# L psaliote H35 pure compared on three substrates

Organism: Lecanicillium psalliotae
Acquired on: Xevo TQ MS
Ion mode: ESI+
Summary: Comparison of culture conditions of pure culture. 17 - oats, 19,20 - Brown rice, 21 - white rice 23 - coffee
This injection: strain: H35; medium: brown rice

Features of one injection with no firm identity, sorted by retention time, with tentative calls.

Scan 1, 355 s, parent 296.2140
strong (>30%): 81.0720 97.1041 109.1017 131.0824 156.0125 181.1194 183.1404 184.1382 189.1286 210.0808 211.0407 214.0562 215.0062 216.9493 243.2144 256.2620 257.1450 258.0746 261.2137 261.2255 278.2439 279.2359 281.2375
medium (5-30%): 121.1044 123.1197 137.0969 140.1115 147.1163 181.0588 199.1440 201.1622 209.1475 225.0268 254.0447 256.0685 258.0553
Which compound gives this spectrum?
By mass alone: 109.1017 C8H13+.

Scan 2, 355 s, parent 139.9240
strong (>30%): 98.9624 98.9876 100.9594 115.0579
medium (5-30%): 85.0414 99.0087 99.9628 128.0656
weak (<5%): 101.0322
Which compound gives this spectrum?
Reads as inorganic or metal-containing ion.

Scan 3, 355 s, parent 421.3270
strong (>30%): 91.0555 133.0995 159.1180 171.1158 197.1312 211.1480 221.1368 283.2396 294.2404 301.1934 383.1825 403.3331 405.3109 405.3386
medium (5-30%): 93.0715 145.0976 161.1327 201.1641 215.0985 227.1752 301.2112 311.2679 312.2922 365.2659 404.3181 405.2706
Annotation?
By mass alone: 161.1327 C12H17+, 145.0976 C6H13N2O2+.
